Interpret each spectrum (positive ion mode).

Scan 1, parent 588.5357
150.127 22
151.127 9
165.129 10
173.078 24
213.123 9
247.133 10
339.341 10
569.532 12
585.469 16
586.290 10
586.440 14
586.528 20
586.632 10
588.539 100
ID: Tentative composition C36H71NNaO3+. This ion alone may not settle the call. Observed at 824 s.

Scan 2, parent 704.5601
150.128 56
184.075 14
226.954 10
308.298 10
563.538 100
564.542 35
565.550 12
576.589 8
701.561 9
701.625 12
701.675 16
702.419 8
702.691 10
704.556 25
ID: Tentative composition C39H79NO7P+. Likely class: Glycerophospholipids. Observed at 831 s.
Annotated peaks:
704.556 C39H79NO7P+ precursor
563.538 C37H71O3+
150.128 C10H16N+

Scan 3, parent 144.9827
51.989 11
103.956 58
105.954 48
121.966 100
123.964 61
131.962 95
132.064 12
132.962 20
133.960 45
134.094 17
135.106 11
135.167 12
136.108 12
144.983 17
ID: Likely inorganic or metal-containing ion. Observed at 831 s.

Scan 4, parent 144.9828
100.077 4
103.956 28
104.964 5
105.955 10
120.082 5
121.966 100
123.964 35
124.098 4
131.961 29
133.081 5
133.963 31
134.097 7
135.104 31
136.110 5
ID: Likely inorganic or metal-containing ion. Observed at 837 s.

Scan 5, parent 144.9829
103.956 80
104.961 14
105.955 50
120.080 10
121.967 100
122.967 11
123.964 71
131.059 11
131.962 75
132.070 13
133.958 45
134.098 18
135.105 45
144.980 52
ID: Likely inorganic or metal-containing ion. This scan alone may not settle the call. Observed at 839 s.

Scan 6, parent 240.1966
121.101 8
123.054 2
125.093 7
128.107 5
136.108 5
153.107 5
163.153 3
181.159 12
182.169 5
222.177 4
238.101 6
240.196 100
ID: Tentative composition C14H26NO2+. This scan alone may not settle the call. Observed at 842 s.

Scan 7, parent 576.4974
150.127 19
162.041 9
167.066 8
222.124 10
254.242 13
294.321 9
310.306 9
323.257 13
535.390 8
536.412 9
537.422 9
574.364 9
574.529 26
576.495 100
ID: Tentative composition C34H67NNaO4+. This ion alone may not settle the call. Observed at 843 s.

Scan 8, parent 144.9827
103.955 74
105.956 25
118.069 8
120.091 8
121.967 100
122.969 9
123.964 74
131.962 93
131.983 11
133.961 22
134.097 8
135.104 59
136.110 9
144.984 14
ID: Likely inorganic or metal-containing ion. Observed at 846 s.

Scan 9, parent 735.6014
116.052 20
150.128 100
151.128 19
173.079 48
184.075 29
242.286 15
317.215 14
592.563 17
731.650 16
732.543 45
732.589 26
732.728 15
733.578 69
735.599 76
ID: Fragments with one fitting formula: 150.128 C10H16N+. Observed at 847 s.

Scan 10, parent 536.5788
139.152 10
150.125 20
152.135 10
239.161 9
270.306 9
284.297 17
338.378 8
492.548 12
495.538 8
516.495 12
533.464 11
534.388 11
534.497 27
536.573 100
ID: Tentative composition C36H74NO+. This scan alone may not settle the call. Observed at 852 s.

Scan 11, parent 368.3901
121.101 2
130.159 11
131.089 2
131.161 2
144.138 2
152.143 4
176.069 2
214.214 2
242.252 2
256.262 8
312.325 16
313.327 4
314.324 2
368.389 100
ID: Tentative composition C24H50NO+. Observed at 854 s.
Annotated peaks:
368.389 C24H50NO+ precursor
312.325 C20H42NO+ (loss of C4H8)
256.262 C16H34NO+
214.214 C13H28NO+
152.143 C10H18N+
144.138 C8H18NO+
130.159 C8H20N+
121.101 C9H13+

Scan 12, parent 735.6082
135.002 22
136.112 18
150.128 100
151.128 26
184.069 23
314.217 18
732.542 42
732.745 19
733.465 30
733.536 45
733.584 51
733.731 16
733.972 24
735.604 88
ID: Fragments with one fitting formula: 150.128 C10H16N+, 136.112 C9H14N+. Observed at 857 s.

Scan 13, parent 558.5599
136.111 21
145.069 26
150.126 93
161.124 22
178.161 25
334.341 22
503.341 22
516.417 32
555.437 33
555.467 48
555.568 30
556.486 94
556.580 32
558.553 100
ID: Tentative composition C36H73NNaO+. This ion alone may not settle the call. Some main peaks are unassigned, so the spectrum may be mixed. Observed at 857 s.

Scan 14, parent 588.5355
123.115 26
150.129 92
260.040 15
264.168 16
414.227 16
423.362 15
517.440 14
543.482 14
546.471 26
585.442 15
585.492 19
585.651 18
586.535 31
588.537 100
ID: Fragments with one fitting formula: 150.129 C10H16N+. Observed at 866 s.

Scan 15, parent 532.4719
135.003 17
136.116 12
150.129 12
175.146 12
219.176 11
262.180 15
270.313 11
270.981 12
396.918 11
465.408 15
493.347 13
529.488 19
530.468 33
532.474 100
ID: Tentative composition C32H63NNaO3+. This ion alone may not settle the call. Observed at 867 s.

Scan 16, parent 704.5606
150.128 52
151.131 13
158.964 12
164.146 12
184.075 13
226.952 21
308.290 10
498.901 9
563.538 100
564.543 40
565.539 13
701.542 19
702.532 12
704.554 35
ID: Tentative composition C39H79NO7P+. Likely class: Glycerophospholipids. Observed at 871 s.
Annotated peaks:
704.554 C39H79NO7P+ precursor
563.538 C37H71O3+
150.128 C10H16N+

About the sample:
Organism: Lactobacillus fermentum
MS platform: maXis
Material: biofilm extract
Dataset: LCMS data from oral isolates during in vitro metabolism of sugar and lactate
